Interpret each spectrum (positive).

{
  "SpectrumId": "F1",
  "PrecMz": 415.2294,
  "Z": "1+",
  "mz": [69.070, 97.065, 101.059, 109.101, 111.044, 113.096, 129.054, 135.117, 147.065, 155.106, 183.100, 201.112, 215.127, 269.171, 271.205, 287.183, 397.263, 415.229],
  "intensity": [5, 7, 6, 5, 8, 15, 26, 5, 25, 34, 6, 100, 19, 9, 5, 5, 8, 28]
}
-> Low-mass fragments fit 155.106 C9H15O2+, 147.065 C6H11O4+, 129.054 C6H9O3+, 113.096 C7H13O+, 111.044 C6H7O2+, 101.059 C5H9O2+, 97.065 C6H9O+. Ranked ion formulas (unconfirmed): C21H35O8+ 0.10. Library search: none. Retention time: 1035 s.

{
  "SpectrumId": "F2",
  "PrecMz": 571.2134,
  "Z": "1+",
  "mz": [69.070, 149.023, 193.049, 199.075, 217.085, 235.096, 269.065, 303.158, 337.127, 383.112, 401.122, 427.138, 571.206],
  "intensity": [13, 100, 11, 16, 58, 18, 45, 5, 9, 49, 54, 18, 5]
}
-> Tentative composition C30H35O11+. Retention time: 1020 s.
Peak assignments: 427.138 C23H23O8+; 401.122 C21H21O8+; 383.112 C21H19O7+; 337.127 C17H21O7+; 303.158 C18H23O4+; 269.065 C12H13O7+; 235.096 C13H15O4+; 217.085 C13H13O3+; 199.075 C13H11O2+; 193.049 C10H9O4+; 149.023 C8H5O3+; 69.070 C5H9+

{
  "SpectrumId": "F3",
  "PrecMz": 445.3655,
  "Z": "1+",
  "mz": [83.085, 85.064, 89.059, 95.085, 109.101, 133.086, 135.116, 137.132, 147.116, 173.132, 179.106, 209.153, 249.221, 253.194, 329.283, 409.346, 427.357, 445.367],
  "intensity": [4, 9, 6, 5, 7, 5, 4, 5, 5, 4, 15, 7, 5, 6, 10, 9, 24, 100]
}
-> Ion C29H49O3+, likely [M+H]+ of C29H48O3; structure open. Likely class: Steroids and steroid derivatives. Retention time: 1172 s.
Peak assignments: 445.367 C29H49O3+ (precursor); 427.357 C29H47O2+ (loss of H2O); 409.346 C29H45O+ (loss of 2 H2O); 329.283 C23H37O+; 249.221 C17H29O+; 209.153 C13H21O2+; 179.106 C11H15O2+; 173.132 C13H17+; 147.116 C11H15+; 137.132 C10H17+; 135.116 C10H15+; 109.101 C8H13+; 95.085 C7H11+; 85.064 C5H9O+; 83.085 C6H11+

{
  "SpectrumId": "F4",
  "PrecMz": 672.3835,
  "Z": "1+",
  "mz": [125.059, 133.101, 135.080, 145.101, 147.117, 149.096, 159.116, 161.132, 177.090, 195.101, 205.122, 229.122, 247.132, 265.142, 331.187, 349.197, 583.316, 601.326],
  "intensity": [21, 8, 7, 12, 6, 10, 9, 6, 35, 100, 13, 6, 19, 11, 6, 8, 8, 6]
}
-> Low-mass fragments fit 161.132 C12H17+, 159.116 C12H15+, 149.096 C10H13O+, 147.117 C11H15+, 145.101 C11H13+, 135.080 C9H11O+, 133.101 C10H13+, 125.059 C7H9O2+. No confident formula. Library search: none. Retention time: 1041 s.

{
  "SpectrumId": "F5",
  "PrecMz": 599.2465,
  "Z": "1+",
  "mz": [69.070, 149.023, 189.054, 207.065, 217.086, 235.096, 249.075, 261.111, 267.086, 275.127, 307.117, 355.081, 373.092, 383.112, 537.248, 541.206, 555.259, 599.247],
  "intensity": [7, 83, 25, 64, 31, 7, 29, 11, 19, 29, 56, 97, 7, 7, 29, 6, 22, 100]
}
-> Tentative composition C32H39O11+. Another ion of the same compound would help confirm this. Retention time: 1076 s.
Peak assignments: 599.247 C32H39O11+ (precursor); 541.206 C29H33O10+ (loss of C3H6O); 383.112 C21H19O7+; 355.081 C19H15O7+; 307.117 C16H19O6+; 275.127 C16H19O4+; 267.086 C13H15O6+; 261.111 C15H17O4+; 249.075 C13H13O5+; 235.096 C13H15O4+; 217.086 C13H13O3+; 207.065 C11H11O4+; 189.054 C11H9O3+; 149.023 C8H5O3+; 69.070 C5H9+

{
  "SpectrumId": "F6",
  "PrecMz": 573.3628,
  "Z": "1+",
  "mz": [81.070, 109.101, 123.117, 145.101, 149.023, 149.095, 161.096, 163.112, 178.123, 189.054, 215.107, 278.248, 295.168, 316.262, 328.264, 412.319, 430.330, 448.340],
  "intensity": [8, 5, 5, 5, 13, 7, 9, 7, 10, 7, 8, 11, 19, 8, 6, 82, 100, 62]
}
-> Low-mass fragments fit 149.095 C10H13O+, 145.101 C11H13+, 123.117 C9H15+, 81.070 C6H9+. No confident formula. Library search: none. Retention time: 1038 s.

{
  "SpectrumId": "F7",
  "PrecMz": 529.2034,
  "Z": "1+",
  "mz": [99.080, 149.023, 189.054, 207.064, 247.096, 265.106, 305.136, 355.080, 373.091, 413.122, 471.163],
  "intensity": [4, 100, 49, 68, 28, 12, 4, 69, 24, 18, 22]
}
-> Ion C28H33O10+, likely [M+H]+ of C28H32O10; structure open. Retention time: 1103 s.
Peak assignments: 471.163 C25H27O9+ (loss of C3H6O); 413.122 C22H21O8+; 373.091 C19H17O8+; 355.080 C19H15O7+; 265.106 C14H17O5+; 247.096 C14H15O4+; 207.064 C11H11O4+; 189.054 C11H9O3+; 149.023 C8H5O3+; 99.080 C6H11O+

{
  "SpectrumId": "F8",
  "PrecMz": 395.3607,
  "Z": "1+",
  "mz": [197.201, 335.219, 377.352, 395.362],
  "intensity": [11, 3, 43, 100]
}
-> Tentative composition C24H47N2O2+. Retention time: 1027 s.
Possible structures for C24H46N2O2 [M+H]+ (probability): 1,14-diazacyclohexacosane-2,15-dione, O=C1CCCCCCCCCCCNC(=O)CCCCCCCCCCCN1, p=0.35; none of these, p=0.65
Peak assignments: 395.362 C24H47N2O2+ (precursor); 377.352 C24H45N2O+ (loss of H2O); 197.201 C12H25N2+

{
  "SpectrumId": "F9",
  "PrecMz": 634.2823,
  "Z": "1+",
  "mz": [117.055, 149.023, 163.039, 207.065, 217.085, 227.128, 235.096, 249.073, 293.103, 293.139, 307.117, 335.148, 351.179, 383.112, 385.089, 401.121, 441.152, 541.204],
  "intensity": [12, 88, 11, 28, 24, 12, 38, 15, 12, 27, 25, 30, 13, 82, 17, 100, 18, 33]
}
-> Tentative composition C32H44NO12+. Retention time: 1081 s.
Peak assignments: 541.204 C29H33O10+ (loss of C3H11NO2); 441.152 C24H25O8+; 401.121 C21H21O8+; 383.112 C21H19O7+; 351.179 C19H27O6+; 335.148 C18H23O6+; 307.117 C16H19O6+; 293.103 C18H15NO3+•; 235.096 C13H15O4+; 227.128 C12H19O4+; 217.085 C13H13O3+; 207.065 C11H11O4+; 163.039 C9H7O3+; 149.023 C8H5O3+; 117.055 C5H9O3+

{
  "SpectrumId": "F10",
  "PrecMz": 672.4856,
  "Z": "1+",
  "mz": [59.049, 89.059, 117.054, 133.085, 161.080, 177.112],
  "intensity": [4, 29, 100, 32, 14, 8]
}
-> Tentatively CCCCCCCCCCCCOCCOCCOCCOCCOCCOCCOCCOCCOCCOCC(=O)OC or a related isomer (C33H66O12, [M+NH4]+). Likely class: Carboxylic acids and derivatives. Retention time: 1178 s.
Possible structures for C33H66O12 [M+NH4]+ (probability): CCCCCCCCCCCCOCCOCCOCCOCCOCCOCCOCCOCCOCCOCC(=O)OC, p=0.69; none of these, p=0.31
Peak assignments: 177.112 C8H17O4+; 161.080 C7H13O4+; 133.085 C6H13O3+; 117.054 C5H9O3+; 89.059 C4H9O2+; 59.049 C3H7O+

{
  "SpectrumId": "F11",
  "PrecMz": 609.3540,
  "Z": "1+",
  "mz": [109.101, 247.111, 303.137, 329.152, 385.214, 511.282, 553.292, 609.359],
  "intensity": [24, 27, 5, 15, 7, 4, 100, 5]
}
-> Precursor loses C4H8 to 553.292. Ranked ion formulas (unconfirmed): C40H49O5+ 0.69. The first would be C40H48O5 as [M+H]+. If C40H49O5+: peaks explained: 553.292 C36H41O5+, 511.282 C34H39O4+, 385.214 C27H29O2+, 329.152 C23H21O2+, 303.137 C21H19O2+, 247.111 C18H15O+, 109.101 C8H13+. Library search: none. Retention time: 1115 s.

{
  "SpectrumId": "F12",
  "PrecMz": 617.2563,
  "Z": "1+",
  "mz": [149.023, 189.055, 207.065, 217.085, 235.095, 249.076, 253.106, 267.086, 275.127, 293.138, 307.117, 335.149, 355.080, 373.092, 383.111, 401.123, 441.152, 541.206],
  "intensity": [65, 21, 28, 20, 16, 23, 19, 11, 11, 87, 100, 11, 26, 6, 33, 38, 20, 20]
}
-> Ion C32H41O12+, likely [M+H]+ of C32H40O12; structure open. Retention time: 1076 s.
Peak assignments: 541.206 C29H33O10+ (loss of C3H8O2); 441.152 C24H25O8+; 401.123 C21H21O8+; 383.111 C21H19O7+; 355.080 C19H15O7+; 307.117 C16H19O6+; 293.138 C16H21O5+; 275.127 C16H19O4+; 267.086 C13H15O6+; 253.106 C13H17O5+; 249.076 C13H13O5+; 235.095 C13H15O4+; 217.085 C13H13O3+; 207.065 C11H11O4+; 189.055 C11H9O3+; 149.023 C8H5O3+

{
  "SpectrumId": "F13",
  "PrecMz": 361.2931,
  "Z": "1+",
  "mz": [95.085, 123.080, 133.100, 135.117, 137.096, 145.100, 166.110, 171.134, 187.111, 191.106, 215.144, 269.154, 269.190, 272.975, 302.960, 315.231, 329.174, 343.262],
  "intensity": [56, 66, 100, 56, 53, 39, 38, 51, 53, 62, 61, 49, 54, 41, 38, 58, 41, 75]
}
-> Tentative composition C20H41O5+. Another ion of the same compound would help confirm this. Retention time: 1054 s.

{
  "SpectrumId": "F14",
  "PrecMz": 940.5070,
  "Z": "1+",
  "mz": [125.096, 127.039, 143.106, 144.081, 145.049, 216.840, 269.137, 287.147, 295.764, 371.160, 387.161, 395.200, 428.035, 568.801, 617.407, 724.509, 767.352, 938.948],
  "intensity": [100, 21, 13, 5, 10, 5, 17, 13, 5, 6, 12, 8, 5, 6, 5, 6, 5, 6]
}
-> Low-mass fragments fit 144.081 C10H10N+, 143.106 C8H15O2+, 127.039 C6H7O3+, 125.096 C8H13O+. No confident formula. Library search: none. Retention time: 1187 s.

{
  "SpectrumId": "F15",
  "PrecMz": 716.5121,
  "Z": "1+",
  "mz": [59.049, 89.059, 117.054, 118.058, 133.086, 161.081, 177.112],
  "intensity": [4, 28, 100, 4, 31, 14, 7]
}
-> Tentatively CCCCCCCCCCCCOCCOCCOCCOCCOCCOCCOCCOCCOCCOCCOCC(=O)OC or a related isomer (C35H70O13, [M+NH4]+). Likely class: Carboxylic acids and derivatives. Retention time: 1179 s.
Possible structures for C35H70O13 [M+NH4]+ (probability): CCCCCCCCCCCCOCCOCCOCCOCCOCCOCCOCCOCCOCCOCCOCC(=O)OC, p=0.64; none of these, p=0.36
Peak assignments: 177.112 C8H17O4+; 161.081 C7H13O4+; 133.086 C6H13O3+; 117.054 C5H9O3+; 89.059 C4H9O2+; 59.049 C3H7O+

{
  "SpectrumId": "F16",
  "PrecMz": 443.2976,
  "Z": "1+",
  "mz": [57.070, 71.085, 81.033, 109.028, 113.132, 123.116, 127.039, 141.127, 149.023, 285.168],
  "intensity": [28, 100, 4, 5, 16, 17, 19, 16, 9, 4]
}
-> Tentative composition C24H43O7+. Retention time: 1027 s.
Peak assignments: 285.168 C15H25O5+; 149.023 C8H5O3+; 141.127 C9H17O+; 127.039 C6H7O3+; 123.116 C9H15+; 113.132 C8H17+; 109.028 C6H5O2+; 81.033 C5H5O+; 71.085 C5H11+; 57.070 C4H9+

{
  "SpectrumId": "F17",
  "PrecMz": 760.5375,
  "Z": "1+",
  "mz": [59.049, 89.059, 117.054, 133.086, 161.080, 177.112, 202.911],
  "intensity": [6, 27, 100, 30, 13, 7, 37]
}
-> Tentatively CCCCCCCCCCCCOCCOCCOCCOCCOCCOCCOCCOCCOCCOCCOCCOCC(=O)OC or a related isomer (C37H74O14, [M+NH4]+). Retention time: 1177 s.
Possible structures for C37H74O14 [M+NH4]+ (probability): CCCCCCCCCCCCOCCOCCOCCOCCOCCOCCOCCOCCOCCOCCOCCOCC(=O)OC, p=0.31; none of these, p=0.69
Peak assignments: 177.112 C8H17O4+; 161.080 C7H13O4+; 133.086 C6H13O3+; 117.054 C5H9O3+; 89.059 C4H9O2+; 59.049 C3H7O+

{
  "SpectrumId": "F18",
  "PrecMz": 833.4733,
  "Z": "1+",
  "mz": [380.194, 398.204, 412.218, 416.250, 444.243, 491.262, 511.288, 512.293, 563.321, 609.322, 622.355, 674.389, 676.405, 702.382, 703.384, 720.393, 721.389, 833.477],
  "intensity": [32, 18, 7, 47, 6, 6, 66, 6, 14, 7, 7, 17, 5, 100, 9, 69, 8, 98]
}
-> Ion C43H66N6NaO9+, likely [M+Na]+ of C43H66N6O9; structure open. Retention time: 1119 s.
Peak assignments: 833.477 C43H66N6NaO9+ (precursor); 702.382 C37H53N5NaO7+; 622.355 C32H49N5NaO6+; 609.322 C28H45N6O9+; 416.250 C21H35N3NaO4+; 398.204 C20H29N3NaO4+; 380.194 C20H27N3NaO3+

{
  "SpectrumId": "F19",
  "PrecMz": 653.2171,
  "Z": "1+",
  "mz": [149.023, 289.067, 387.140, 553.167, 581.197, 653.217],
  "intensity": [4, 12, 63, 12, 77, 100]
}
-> Tentative composition C32H38NaO13+. Retention time: 1060 s.
Peak assignments: 653.217 C32H38NaO13+ (precursor); 581.197 C29H34NaO11+ (loss of C3H4O2); 553.167 C27H30NaO11+; 387.140 C19H24NaO7+; 289.067 C13H14NaO6+; 149.023 C8H5O3+

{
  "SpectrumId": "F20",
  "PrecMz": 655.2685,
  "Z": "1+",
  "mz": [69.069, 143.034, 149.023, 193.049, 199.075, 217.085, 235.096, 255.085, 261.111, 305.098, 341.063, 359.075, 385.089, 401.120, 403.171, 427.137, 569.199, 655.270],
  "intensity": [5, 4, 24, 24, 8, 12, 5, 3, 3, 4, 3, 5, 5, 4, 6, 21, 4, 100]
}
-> Tentative composition C33H44NaO12+. A better scan would help confirm this. Retention time: 1034 s.
Peak assignments: 655.270 C33H44NaO12+ (precursor); 427.137 C23H23O8+; 403.171 C20H28NaO7+; 401.120 C19H22NaO8+; 385.089 C18H18NaO8+; 359.075 C18H15O8+; 305.098 C14H18NaO6+; 261.111 C15H17O4+; 255.085 C12H15O6+; 235.096 C13H15O4+; 217.085 C13H13O3+; 199.075 C13H11O2+; 193.049 C10H9O4+; 149.023 C8H5O3+; 143.034 C6H7O4+; 69.069 C5H9+

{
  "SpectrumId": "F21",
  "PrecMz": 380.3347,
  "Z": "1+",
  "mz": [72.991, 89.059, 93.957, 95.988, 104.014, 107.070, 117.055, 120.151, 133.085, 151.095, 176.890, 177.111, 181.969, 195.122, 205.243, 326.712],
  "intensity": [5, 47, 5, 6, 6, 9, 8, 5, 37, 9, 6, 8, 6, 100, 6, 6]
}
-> Tentatively 3,6,9,12-Tetraoxatetracosan-1-ol, CCCCCCCCCCCCOCCOCCOCCOCCO or a related isomer (C20H42O5, [M+NH4]+). Likely class: Organooxygen compounds. Retention time: 1134 s.
Possible structures for C20H42O5 [M+NH4]+ (probability): 3,6,9,12-Tetraoxatetracosan-1-ol, CCCCCCCCCCCCOCCOCCOCCOCCO, p=0.67; 2-[2-[2-(2-dodecan-2-yloxyethoxy)ethoxy]ethoxy]ethanol, CCCCCCCCCCC(C)OCCOCCOCCOCCO, p=0.09; 2-[2-[2-(2-dodecan-3-yloxyethoxy)ethoxy]ethoxy]ethanol, CCCCCCCCCC(CC)OCCOCCOCCOCCO, p=0.06; none of these, p=0.18
Peak assignments: 195.122 C8H19O5+; 151.095 C6H15O4+; 117.055 C5H9O3+; 107.070 C4H11O3+

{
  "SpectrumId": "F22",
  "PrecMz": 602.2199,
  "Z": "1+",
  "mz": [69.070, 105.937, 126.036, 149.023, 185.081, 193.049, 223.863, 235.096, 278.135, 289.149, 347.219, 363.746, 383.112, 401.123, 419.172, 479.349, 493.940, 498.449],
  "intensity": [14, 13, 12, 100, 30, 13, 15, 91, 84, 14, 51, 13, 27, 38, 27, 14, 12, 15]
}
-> Ion formula C30H36NO12+; adduct and structure open. Likely class: Carboxylic acids and derivatives. A better scan would help confirm this. Retention time: 1059 s.
Peak assignments: 419.172 C25H25NO5+•; 383.112 C21H19O7+; 235.096 C13H15O4+; 193.049 C10H9O4+; 185.081 C9H13O4+; 149.023 C8H5O3+; 69.070 C5H9+

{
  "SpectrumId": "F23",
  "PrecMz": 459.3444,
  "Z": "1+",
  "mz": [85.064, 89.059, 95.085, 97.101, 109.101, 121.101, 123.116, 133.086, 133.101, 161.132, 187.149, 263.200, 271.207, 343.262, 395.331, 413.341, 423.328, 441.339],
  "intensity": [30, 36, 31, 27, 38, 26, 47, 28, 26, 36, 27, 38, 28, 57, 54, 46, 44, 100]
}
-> Precursor loses CH2O2 to 413.341. Low-mass fragments fit 161.132 C12H17+, 123.116 C9H15+, 109.101 C8H13+, 95.085 C7H11+, 89.059 C4H9O2+, 85.064 C5H9O+. Possible markers: 89.059 (polyethylene glycol unit). No confident formula. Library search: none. Retention time: 1142 s.

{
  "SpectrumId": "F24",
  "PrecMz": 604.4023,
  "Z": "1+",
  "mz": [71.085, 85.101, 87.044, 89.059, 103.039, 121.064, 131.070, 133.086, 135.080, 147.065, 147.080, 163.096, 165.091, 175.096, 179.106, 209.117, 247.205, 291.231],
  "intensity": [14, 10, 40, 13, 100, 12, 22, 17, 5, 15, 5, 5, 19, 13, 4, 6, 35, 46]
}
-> Tentatively CCCCCCCCCc1ccc(OCCOCCOCCOCCOCCOCCOCCOCC(=O)O)cc1 or a related isomer (C31H54O10, [M+NH4]+). Likely class: Phenol ethers. Retention time: 1152 s.
Possible structures for C31H54O10 [M+NH4]+ (probability): CCCCCCCCCc1ccc(OCCOCCOCCOCCOCCOCCOCCOCC(=O)O)cc1, p=0.39; CCC(C)CCC(CC)c1ccc(OCCOCCOCCOCCOCCOCCOCCOCC(=O)O)cc1, p=0.05; CCCCCCC(C)(C)c1ccc(OCCOCCOCCOCCOCCOCCOCCOCC(=O)O)cc1 (in silico), p=0.03; none of these, p=0.53
Peak assignments: 291.231 C19H31O2+; 247.205 C17H27O+; 209.117 C12H17O3+; 179.106 C11H15O2+; 175.096 C8H15O4+; 165.091 C10H13O2+; 163.096 C7H15O4+; 147.080 C10H11O+; 147.065 C6H11O4+; 135.080 C9H11O+; 133.086 C6H13O3+; 131.070 C6H11O3+; 121.064 C8H9O+; 103.039 C4H7O3+; 89.059 C4H9O2+; 87.044 C4H7O2+; 85.101 C6H13+; 71.085 C5H11+

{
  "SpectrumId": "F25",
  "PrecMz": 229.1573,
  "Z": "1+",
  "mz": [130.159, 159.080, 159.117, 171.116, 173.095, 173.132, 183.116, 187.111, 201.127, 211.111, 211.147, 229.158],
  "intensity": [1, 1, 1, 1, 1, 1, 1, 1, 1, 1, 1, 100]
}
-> Ion formula C16H21O+; adduct and structure open. Retention time: 1044 s.
Peak assignments: 229.158 C16H21O+ (precursor); 211.147 C16H19+ (loss of H2O); 201.127 C14H17O+ (loss of C2H4); 187.111 C13H15O+ (loss of C3H6); 183.116 C14H15+ (loss of C2H6O); 173.132 C13H17+ (loss of C3H4O); 173.095 C12H13O+ (loss of C4H8); 171.116 C13H15+ (loss of C3H6O); 159.117 C12H15+ (loss of C4H6O); 159.080 C11H11O+ (loss of C5H10)

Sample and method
Source given for the study: environmental samples
MS platform: LTQ Orbitrap Elite
Extract: solid phase extraction, PPL 200 mg
Material: bulk seawater dissolved organic matter
Project: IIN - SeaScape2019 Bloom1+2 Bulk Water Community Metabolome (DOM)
